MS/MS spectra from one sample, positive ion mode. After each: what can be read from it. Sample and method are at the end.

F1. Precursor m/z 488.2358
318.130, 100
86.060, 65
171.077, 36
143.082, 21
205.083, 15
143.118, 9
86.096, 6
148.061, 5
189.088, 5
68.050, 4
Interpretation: Fragment formulas: 318.130 C12H20N3O7+, 86.060 C4H8NO+. Tentatively CC(C)CC(NC(=O)CN)C(=O)N1CC(O)CC1C(=O)NCC(=O)NC(CCC(=O)O)C(=O)O or a related isomer (C20H33N5O9, [M+H]+). Class: Carboxylic acids and derivatives. Confidence 0.52. RT = 2.1 min.
Possible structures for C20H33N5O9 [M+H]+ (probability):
- 0.41 CC(C)CC(NC(=O)CN)C(=O)N1CC(O)CC1C(=O)NCC(=O)NC(CCC(=O)O)C(=O)O
- 0.04 CCC(C)C(NC(=O)CN)C(=O)N1CC(O)CC1C(=O)NCC(=O)NC(CCC(=O)O)C(=O)O (in silico)
- 0.55 not listed

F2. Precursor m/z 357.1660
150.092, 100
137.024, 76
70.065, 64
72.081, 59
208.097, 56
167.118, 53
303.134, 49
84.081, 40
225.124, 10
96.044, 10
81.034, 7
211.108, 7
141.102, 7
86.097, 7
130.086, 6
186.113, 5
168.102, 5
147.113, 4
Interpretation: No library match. Candidate ion formulas, none certain: C16H25N2O7+ (100% of fragment height). The first would be C16H24N2O7 as [M+H]+. Assuming C16H25N2O7+: assigned ions: 150.092 C9H12NO+, 137.024 C7H5O3+. Precursor loses 3 H2O to 303.134. RT = 2.1 min

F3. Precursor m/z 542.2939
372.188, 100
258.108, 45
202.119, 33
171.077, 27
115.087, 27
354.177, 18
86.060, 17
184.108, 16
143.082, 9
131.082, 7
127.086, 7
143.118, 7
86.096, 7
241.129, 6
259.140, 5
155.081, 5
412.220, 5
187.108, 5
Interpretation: Tentative composition C23H40N7O8+. Another ion of the same compound would help confirm this. Confidence 0.72. RT = 2.1 min

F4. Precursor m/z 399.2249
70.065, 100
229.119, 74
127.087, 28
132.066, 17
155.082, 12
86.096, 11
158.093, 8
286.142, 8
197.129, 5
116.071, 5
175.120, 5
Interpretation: Main product ions: 132.066 C5H10NO3+, 127.087 C6H11N2O+, 70.065 C4H8N+. Tentative composition C18H31N4O6+. Confidence 0.51. RT = 2.1 min

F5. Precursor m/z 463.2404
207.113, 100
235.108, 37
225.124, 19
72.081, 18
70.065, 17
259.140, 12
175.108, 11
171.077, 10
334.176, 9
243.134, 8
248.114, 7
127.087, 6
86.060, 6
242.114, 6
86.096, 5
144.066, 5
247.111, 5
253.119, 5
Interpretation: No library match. Candidate ion formulas, none certain: C19H35N4O9+ (96% of fragment height). Small ions: 171.077 C7H11N2O3+, 127.087 C6H11N2O+, 86.060 C4H8NO+, 72.081 C4H10N+, 70.065 C4H8N+. Possible markers: 70.065 (proline immonium). RT = 2.2 min

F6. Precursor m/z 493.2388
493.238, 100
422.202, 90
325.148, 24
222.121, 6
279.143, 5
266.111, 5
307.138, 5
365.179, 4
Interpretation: Peaks explained: 422.202 C17H29N5NaO6+, 325.148 C12H22N4NaO5+. Tentative composition C20H34N6NaO7+. Confidence 0.75. RT = 2.2 min

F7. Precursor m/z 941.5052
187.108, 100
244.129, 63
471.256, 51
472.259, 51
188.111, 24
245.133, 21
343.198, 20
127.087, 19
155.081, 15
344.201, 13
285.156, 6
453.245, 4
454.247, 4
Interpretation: Tentative composition C40H69N12O14+. Another ion of the same compound would help confirm this. Confidence 0.72. RT = 2.2 min

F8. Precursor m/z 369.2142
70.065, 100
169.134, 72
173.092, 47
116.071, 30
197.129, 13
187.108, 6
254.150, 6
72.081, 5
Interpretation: Main product ions: 169.134 C9H17N2O+, 70.065 C4H8N+. Likely Pro-Val-Gly-Pro, CC(C)C(NC(=O)C1CCCN1)C(=O)NCC(=O)N1CCCC1C(=O)O or a close isomer (C17H28N4O5, [M+H]+). Class: Polypeptides. Confidence 0.73. RT = 2.2 min.
Possible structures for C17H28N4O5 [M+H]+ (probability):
- 0.73 Pro-Val-Gly-Pro, CC(C)C(NC(=O)C1CCCN1)C(=O)NCC(=O)N1CCCC1C(=O)O
- 0.27 not listed

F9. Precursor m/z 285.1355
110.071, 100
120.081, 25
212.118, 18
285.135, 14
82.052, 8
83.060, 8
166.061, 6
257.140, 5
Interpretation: Fragment formulas: 257.140 C14H17N4O+, 212.118 C13H14N3+, 166.061 C7H8N3O2+, 120.081 C8H10N+, 110.071 C5H8N3+, 83.060 C4H7N2+. Likely CYCLO(-HIS-PHE), O=C1NC(Cc2cnc[nH]2)C(=O)NC1Cc1ccccc1 or a close isomer (C15H16N4O2, [M+H]+). Class: Carboxylic acids and derivatives. Confidence 0.71. RT = 2.2 min.
Possible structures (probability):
- 0.71 CYCLO(-HIS-PHE), O=C1NC(Cc2cnc[nH]2)C(=O)NC1Cc1ccccc1 as [M+H]+
- 0.09 Phe-his, NC(Cc1ccccc1)C(=O)NC(Cc1cnc[nH]1)C(=O)O as [M+H-H2O]+
- 0.20 not listed

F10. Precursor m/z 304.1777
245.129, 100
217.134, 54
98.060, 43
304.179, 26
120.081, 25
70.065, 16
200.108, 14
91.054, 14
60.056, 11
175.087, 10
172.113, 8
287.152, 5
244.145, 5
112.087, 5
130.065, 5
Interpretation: Fragments: 245.129 C14H17N2O2+, 217.134 C13H17N2O+, 200.108 C13H14NO+, 120.081 C8H10N+, 98.060 C5H8NO+, 70.065 C4H8N+. Likely N=C(N)NCCCC1NC(=O)C(Cc2ccccc2)NC1=O or a close isomer (C15H21N5O2, [M+H]+). Class: Carboxylic acids and derivatives. Confidence 0.74. RT = 2.2 min.
Possible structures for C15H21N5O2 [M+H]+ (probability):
- 0.74 N=C(N)NCCCC1NC(=O)C(Cc2ccccc2)NC1=O
- 0.26 not listed

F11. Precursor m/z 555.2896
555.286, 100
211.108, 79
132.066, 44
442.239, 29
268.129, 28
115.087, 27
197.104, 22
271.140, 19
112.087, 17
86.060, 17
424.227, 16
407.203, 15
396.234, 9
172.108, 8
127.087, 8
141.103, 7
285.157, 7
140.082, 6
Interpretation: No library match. Formula: undetermined. Small ions: 172.108 C7H14N3O2+, 132.066 C5H10NO3+, 115.087 C5H11N2O+, 112.087 C5H10N3+, 86.060 C4H8NO+. RT = 2.2 min

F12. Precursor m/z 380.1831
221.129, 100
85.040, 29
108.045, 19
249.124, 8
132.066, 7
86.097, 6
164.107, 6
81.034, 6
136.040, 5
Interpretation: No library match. Candidate ion formulas, none certain: C18H26N3O6+ (100% of fragment height). Small ions: 164.107 C10H14NO+, 132.066 C5H10NO3+, 108.045 C6H6NO+, 86.097 C5H12N+, 85.040 C3H5N2O+. RT = 2.2 min

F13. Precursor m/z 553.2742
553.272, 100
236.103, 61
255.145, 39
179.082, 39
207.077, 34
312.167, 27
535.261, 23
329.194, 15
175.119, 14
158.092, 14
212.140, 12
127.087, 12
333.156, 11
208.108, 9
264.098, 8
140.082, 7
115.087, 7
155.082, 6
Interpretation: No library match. Formula: undetermined. Small ions: 158.092 C6H12N3O2+, 155.082 C7H11N2O2+, 140.082 C6H10N3O+, 127.087 C6H11N2O+, 115.087 C5H11N2O+. RT = 2.2 min

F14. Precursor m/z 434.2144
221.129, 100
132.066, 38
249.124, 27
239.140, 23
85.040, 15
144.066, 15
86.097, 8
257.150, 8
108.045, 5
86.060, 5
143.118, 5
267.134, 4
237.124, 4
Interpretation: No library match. Candidate ion formulas, none certain: C18H32N3O9+ (92% of fragment height). The first would be C18H31N3O9 as [M+H]+. Assuming C18H32N3O9+: main product ions: 239.140 C12H19N2O3+, 221.129 C12H17N2O2+, 144.066 C6H10NO3+, 132.066 C5H10NO3+, 86.097 C5H12N+, 85.040 C3H5N2O+. RT = 2.2 min

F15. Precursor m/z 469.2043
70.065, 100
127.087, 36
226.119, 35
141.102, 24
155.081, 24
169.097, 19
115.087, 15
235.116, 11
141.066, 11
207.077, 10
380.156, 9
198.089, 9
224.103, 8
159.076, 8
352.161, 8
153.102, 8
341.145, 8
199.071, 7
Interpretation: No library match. Candidate ion formulas, none certain: C19H29N6O8+ (100% of fragment height). Small ions: 169.097 C8H13N2O2+, 155.081 C7H11N2O2+, 141.102 C7H13N2O+, 127.087 C6H11N2O+, 70.065 C4H8N+. Possible markers: 70.065 (proline immonium). RT = 2.2 min

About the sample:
Source: Burkholderia
Mass spectrometer: Orbitrap ID-X
Run details: medium: 2S4G; extract: butanol; method: Orbitrap ID-X LC-MS/MS
Study: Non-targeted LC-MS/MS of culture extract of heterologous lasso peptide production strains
